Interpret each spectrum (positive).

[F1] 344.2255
#1 89.0599	572 = C4H9O2+
#2 105.0334	964 = C7H5O+
#3 133.0851	625 = C6H13O3+
#4 153.0550	114 = C8H9O3+ (loss of C6H25NO5)
#5 154.0629	55
#6 163.0745	999 = C10H11O2+ (loss of C4H23NO6)
#7 164.0781	73
#8 177.1102	124
#9 185.0844	105
#10 327.1948	143
#11 328.2112	110
Likely heptaethylene glycol, OCCOCCOCCOCCOCCOCCOCCO (C14H30O8, [M+NH4]+). Likely class: Organooxygen compounds. Estimated probability 0.88. Retention time: 2.6 min.
Chance of each structure for C14H30O8 [M+NH4]+: heptaethylene glycol, OCCOCCOCCOCCOCCOCCOCCO (88%) | none of these (12%)

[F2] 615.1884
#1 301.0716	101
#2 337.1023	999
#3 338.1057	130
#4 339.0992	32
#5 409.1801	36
Candidate ion formulas, none certain: C34H31O11+ (score 0.16, explains 100%). Retention time: 2.7 min.

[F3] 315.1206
#1 105.0335	332 = C7H5O+ benzoyl
#2 106.0360	25
#3 149.0588	999 = C9H9O2+ (loss of C9H10O3)
#4 150.0618	108
Likely Diethylene glycol dibenzoate, O=C(OCCOCCOC(=O)c1ccccc1)c1ccccc1 (C18H18O5, [M+H]+). A better scan would help confirm this. Estimated probability 0.77. Retention time: 2.7 min.
Chance of each structure for C18H18O5 [M+H]+: Diethylene glycol dibenzoate, O=C(OCCOCCOC(=O)c1ccccc1)c1ccccc1 (77%) | none of these (23%)

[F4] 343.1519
#1 105.0056	59
#2 105.0338	999 = C7H5O+
#3 106.0386	103
#4 163.0740	864 = C10H11O2+ (loss of C10H12O3)
#5 164.0779	62
#6 323.1571	50
#7 341.2105	54
[M+H]+ of C20H22O5; best candidate, uncertain: Di(propylene glycol) dibenzoate, CC(COCC(C)OC(=O)c1ccccc1)OC(=O)c1ccccc1. Likely class: Benzene and substituted derivatives. Estimated probability 0.60. Retention time: 2.8 min.
Chance of each structure for C20H22O5 [M+H]+: Di(propylene glycol) dibenzoate, CC(COCC(C)OC(=O)c1ccccc1)OC(=O)c1ccccc1 (60%) | 2-(2-benzoyloxypropoxy)propyl benzoate, CC(COC(=O)c1ccccc1)OCC(C)OC(=O)c1ccccc1 (11%) | 3-(3-benzoyloxypropoxy)propyl benzoate, O=C(OCCCOCCCOC(=O)c1ccccc1)c1ccccc1 (10%) | 2-(1-benzoyloxypropan-2-yloxy)propyl benzoate, CC(COC(=O)c1ccccc1)OC(C)COC(=O)c1ccccc1 (9%) | none of these (10%)

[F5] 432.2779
#1 87.0447	53 = C4H7O2+
#2 89.0601	885 = C4H9O2+
#3 131.0680	55
#4 133.0853	999 = C6H13O3+
#5 134.0868	102
#6 177.1117	300 = C8H17O4+
#7 197.0069	52
#8 207.1024	62 = C12H15O3+
#9 213.0448	59
#10 221.1377	76 = C10H21O5+
#11 231.0522	76
#12 233.0779	65
#13 249.0692	152
#14 283.1726	81 = C12H27O7+ (loss of C6H15NO3)
#15 415.2524	147 = C18H39O10+ (loss of NH3)
#16 416.2535	51
Likely Nonaethylene glycol, OCCOCCOCCOCCOCCOCCOCCOCCOCCO (C18H38O10, [M+NH4]+). Likely class: Organooxygen compounds. Estimated probability 0.86. Retention time: 3.0 min.
Chance of each structure for C18H38O10 [M+NH4]+: Nonaethylene glycol, OCCOCCOCCOCCOCCOCCOCCOCCOCCO (86%) | none of these (14%)

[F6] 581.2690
#1 181.0480	50
#2 207.1033	50 = C12H15O3+
#3 235.0912	31
#4 265.1016	51
#5 265.1387	564 = C13H22NaO4+
#6 266.1401	81
#7 267.0867	33
#8 267.1548	937 = C13H24NaO4+
#9 268.1597	125
#10 297.1232	34
#11 337.1030	999 = C18H18NaO5+
#12 338.1083	250
#13 339.1068	33
#14 365.1298	112
Ion C31H42NaO9+, likely [M+Na]+ of C31H42O9; structure open. A better scan would help confirm this. Estimated probability 0.71. Retention time: 3.1 min.

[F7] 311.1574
#1 71.0870	36
#2 95.0613	70 = C5H7N2+
#3 99.0794	56 = C6H11O+
#4 105.0351	211 = C7H5O+
#5 109.0732	38
#6 123.0560	148 = C6H7N2O+ (loss of C9H16O4)
#7 125.0639	39
#8 139.0503	78 = C6H7N2O2+ (loss of C9H16O3)
#9 149.0586	986 = C9H9O2+ (loss of C6H14N2O3)
#10 151.0351	58 = C3H7N2O5+ (loss of C12H16)
#11 153.0679	40 = C7H9N2O2+ (loss of C8H14O3)
#12 181.0487	61 = C9H9O4+ (loss of C6H14N2O)
#13 195.1512	62 = C11H19N2O+ (loss of C4H4O4)
#14 207.1474	72
#15 233.1267	233
#16 251.1378	745 = C13H19N2O3+ (loss of C2H4O2)
#17 252.1398	112
#18 265.1552	66 = C14H21N2O3+ (loss of CH2O2)
#19 266.1562	43
#20 275.1378	53 = C15H19N2O3+ (loss of 2 H2O)
#21 293.1460	999
#22 294.1522	181
#23 295.1982	58
#24 309.1434	40
#25 311.1588	369 = C15H23N2O5+ precursor
Tentative composition C15H23N2O5+. A better scan would help confirm this. Estimated probability 0.80. Retention time: 3.2 min.

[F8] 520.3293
#1 87.0445	51 = C4H7O2+
#2 89.0600	574 = C4H9O2+
#3 90.0647	35
#4 131.0728	52
#5 133.0852	999 = C6H13O3+
#6 134.0868	93
#7 149.0618	43 = C9H9O2+
#8 177.1108	405 = C8H17O4+
#9 181.0466	44
#10 208.0921	29
#11 209.1161	28
#12 221.1375	74 = C10H21O5+
#13 265.1413	33
#14 265.1650	51 = C12H25O6+
#15 267.1559	59
#16 281.1380	49 = C15H21O5+
#17 283.1681	30
#18 291.1153	36
#19 307.1490	30
#20 309.1910	26
#21 337.1024	131
#22 415.2493	26
#23 459.2764	57 = C20H43O11+ (loss of C2H7NO)
#24 503.2573	25
#25 503.3047	208 = C22H47O12+ (loss of NH3)
#26 504.3050	65 = C21H46NO12+ (loss of CH4)
#27 505.3128	33
#28 520.3339	31 = C22H50NO12+ precursor
Likely undecaethylene glycol, OCCOCCOCCOCCOCCOCCOCCOCCOCCOCCOCCO (C22H46O12, [M+NH4]+). A better scan would help confirm this. Estimated probability 0.78. Retention time: 3.2 min.
Chance of each structure for C22H46O12 [M+NH4]+: undecaethylene glycol, OCCOCCOCCOCCOCCOCCOCCOCCOCCOCCOCCO (78%) | CCOC(O)COCCOCCOCCOCCOCCOCCOCCOCCOCCO (5%) | none of these (17%)

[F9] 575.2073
#1 181.0485	81
#2 233.0775	34 = C11H14NaO4+
#3 249.1122	80
#4 250.1087	35
#5 261.1088	185 = C13H18NaO4+
#6 263.1218	38
#7 265.1041	35
#8 265.1374	113
#9 337.0570	48
#10 337.1024	539 = C18H18NaO5+
#11 338.1128	95
#12 365.1315	373
#13 366.1357	116
#14 573.2201	31
#15 575.2046	999 = C27H36NaO12+ precursor
[M+Na]+ of C27H36O12; probably Lyoniside, COc1cc(C2c3c(cc(OC)c(O)c3OC)CC(CO)C2COC2OCC(O)C(O)C2O)cc(OC)c1O or a near isomer. A better scan would help confirm this. Estimated probability 0.72. Retention time: 3.3 min.
Chance of each structure for C27H36O12 [M+Na]+: Lyoniside, COc1cc(C2c3c(cc(OC)c(O)c3OC)CC(CO)C2COC2OCC(O)C(O)C2O)cc(OC)c1O (21%) | COc1cc(C2c3c(cc(OC)c(OC4OCC(O)C(O)C4O)c3OC)CC(CO)C2CO)cc(OC)c1O (4%) | none of these (75%)

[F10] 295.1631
#1 79.0548	26
#2 83.0479	26
#3 93.0713	23
#4 95.0589	32
#5 105.0355	35
#6 121.0388	308 = C6H5N2O+ (loss of C9H18O3)
#7 123.0499	57
#8 129.0652	21
#9 139.0491	999 = C6H7N2O2+ (loss of C9H16O2)
#10 139.1114	52 = C9H15O+ (loss of C6H8N2O3)
#11 140.0507	68
#12 141.0586	31
#13 151.0378	37
#14 157.1248	26
#15 179.0007	22
#16 181.0404	28
#17 189.0510	26
#18 197.0104	54
#19 211.0810	29
#20 215.0219	58
#21 233.0932	29
#22 237.0949	31
#23 240.1064	21
#24 248.1626	29
#25 261.1281	26
#26 293.1416	93
Ion C15H23N2O4+, likely [M+H]+ of C15H22N2O4; structure open. A better scan would help confirm this. Estimated probability 0.76. Retention time: 3.3 min.

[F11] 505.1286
#1 105.0334	42 = C7H5O+
#2 133.0974	57
#3 137.0969	41 = C9H13O+
#4 181.0489	159
#5 191.1392	65 = C11H20NaO+
#6 209.1482	53
#7 223.1506	39 = C17H19+
#8 249.1095	48 = C12H18NaO4+
#9 265.1394	111
#10 267.1526	61
#11 293.1373	89
#12 337.1057	58
#13 365.0741	49
#14 505.1284	999 = C22H26NaO12+ precursor
[M+Na]+ of C22H26O12; a weak lead is 4-Hydroxy-2-methoxyphenol 1-O-(6-O-syringoyl)glucoside, COc1cc(O)ccc1OC1OC(COC(=O)c2cc(OC)c(O)c(OC)c2)C(O)C(O)C1O or something close to it. Likely class: Tannins. A better scan would help confirm this. Estimated probability 0.51. Retention time: 3.3 min.
Chance of each structure for C22H26O12 [M+Na]+: COc1cc(OC2OC(COC(=O)c3cc(OC)c(O)c(OC)c3)C(O)C(O)C2O)ccc1O (22%) | 4-Hydroxy-2-methoxyphenol 1-O-(6-O-syringoyl)glucoside, COc1cc(O)ccc1OC1OC(COC(=O)c2cc(OC)c(O)c(OC)c2)C(O)C(O)C1O (20%) | none of these (58%)

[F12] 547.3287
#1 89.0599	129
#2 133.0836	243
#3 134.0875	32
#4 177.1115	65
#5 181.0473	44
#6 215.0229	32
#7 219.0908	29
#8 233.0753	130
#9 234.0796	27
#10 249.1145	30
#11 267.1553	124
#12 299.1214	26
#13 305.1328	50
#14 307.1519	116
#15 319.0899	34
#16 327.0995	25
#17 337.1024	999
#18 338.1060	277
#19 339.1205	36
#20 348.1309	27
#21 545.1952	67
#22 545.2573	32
Tentative composition C24H51O13+. A better scan would help confirm this. Some main peaks are unassigned, so the spectrum may be mixed. Retention time: 3.3 min.

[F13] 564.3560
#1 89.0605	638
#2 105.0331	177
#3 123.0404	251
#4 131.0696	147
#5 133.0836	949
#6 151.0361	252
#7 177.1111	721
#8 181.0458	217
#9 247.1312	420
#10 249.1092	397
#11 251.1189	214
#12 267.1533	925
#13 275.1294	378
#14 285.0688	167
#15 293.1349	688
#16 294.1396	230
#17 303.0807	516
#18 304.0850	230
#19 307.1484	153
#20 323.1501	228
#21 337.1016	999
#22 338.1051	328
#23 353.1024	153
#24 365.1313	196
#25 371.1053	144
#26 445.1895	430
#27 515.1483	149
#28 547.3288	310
Composition C24H54NO13+; not identified further. A better scan would help confirm this. Retention time: 3.3 min.

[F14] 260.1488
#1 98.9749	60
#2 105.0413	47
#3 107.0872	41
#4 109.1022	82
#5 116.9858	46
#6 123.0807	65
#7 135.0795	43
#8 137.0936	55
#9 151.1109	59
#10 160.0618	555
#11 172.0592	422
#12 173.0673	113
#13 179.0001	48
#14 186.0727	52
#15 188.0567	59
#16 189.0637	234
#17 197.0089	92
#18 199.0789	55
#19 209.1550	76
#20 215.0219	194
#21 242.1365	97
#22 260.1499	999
Composition C13H18N5O+; not identified further. A better scan would help confirm this. Retention time: 3.4 min.

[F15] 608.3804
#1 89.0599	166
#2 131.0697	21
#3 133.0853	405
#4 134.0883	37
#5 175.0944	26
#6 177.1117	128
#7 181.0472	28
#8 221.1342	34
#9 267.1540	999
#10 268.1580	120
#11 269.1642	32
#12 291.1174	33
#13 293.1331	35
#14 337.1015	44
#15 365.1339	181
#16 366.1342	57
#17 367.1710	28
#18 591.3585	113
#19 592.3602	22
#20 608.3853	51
Composition C26H58NO14+; not identified further. Some main peaks are unassigned, so the spectrum may be mixed. Retention time: 3.4 min.

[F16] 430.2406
#1 81.0676	20
#2 84.0821	32
#3 99.0445	37
#4 102.0918	55 = C5H12NO+
#5 115.0397	124 = C5H7O3+
#6 123.1164	142 = C9H15+
#7 159.0637	346 = C7H11O4+
#8 176.0912	31
#9 216.1215	999 = C10H18NO4+
#10 217.1257	134
#11 229.0723	21
#12 242.1375	80 = C12H20NO4+ (loss of C9H16O4)
#13 247.0813	37
#14 267.0537	21
#15 283.1243	30
#16 298.1999	32
#17 301.1290	34
#18 302.1211	21
#19 430.2412	105 = C21H36NO8+ precursor
Likely COC(=O)CCC(=O)OCCN1C(C)(C)CC(OC(=O)CCC(=O)OC)CC1(C)C (C21H35NO8, [M+H]+). Likely class: Carboxylic acids and derivatives. Estimated probability 0.78. Retention time: 3.4 min.
Chance of each structure for C21H35NO8 [M+H]+: COC(=O)CCC(=O)OCCN1C(C)(C)CC(OC(=O)CCC(=O)OC)CC1(C)C (78%) | none of these (22%)

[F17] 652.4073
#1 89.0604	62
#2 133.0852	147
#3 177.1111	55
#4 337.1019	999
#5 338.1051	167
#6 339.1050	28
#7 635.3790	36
Tentative composition C28H62NO15+. Retention time: 3.5 min.

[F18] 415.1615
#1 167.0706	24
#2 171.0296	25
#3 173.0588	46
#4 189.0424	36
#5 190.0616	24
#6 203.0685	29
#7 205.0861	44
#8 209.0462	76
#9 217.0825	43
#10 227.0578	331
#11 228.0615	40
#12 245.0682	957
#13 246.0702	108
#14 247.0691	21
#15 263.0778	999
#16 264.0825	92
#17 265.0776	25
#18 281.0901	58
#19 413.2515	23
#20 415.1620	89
Candidate ion formulas, none certain: C20H23N4O6+ (score 0.13, explains 92%). Retention time: 3.5 min.

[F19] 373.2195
#1 95.0844	134 = C7H11+
#2 107.0860	81 = C8H11+
#3 109.1011	811 = C8H13+
#4 110.1056	94
#5 119.0847	199 = C9H11+
#6 121.0994	79
#7 123.0802	154 = C8H11O+
#8 123.1157	140 = C9H15+
#9 133.1011	240 = C10H13+
#10 135.0861	86
#11 135.1164	999 = C10H15+
#12 137.0945	378 = C9H13O+
#13 149.0565	164
#14 149.1313	90 = C11H17+
#15 151.1121	194 = C10H15O+
#16 151.1470	307 = C11H19+
#17 152.1544	71
#18 153.1269	166 = C10H17O+
#19 165.1616	73
#20 175.1472	534 = C13H19+ (loss of C6H14O7)
#21 176.1499	77
#22 193.1565	658
#23 194.1597	103
#24 211.1680	642 = C13H23O2+ (loss of C6H10O5)
#25 212.1725	102
#26 227.0559	74
#27 245.0683	63 = C10H13O7+ (loss of C9H20)
#28 263.0818	63
Ion C19H33O7+, likely [M+H]+ of C19H32O7; structure open. Likely class: Fatty Acyls. Estimated probability 0.96. Retention time: 3.6 min.
Chance of each structure for C19H32O7 [M+H]+: CC1=CC(=O)CC(C)(C)C1CCC(C)OC1OC(CO)C(O)C(O)C1O (12%) | none of these (88%)

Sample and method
Organism or sample type: Homo sapiens
Mass spectrometer: maXis
Preparation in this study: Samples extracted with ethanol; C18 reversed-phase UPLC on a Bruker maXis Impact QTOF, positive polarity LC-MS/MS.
Material: skin swab
Method: C18 RP-UPLC maXis Impact positive mode
Clinical group: healthy late preterm infant
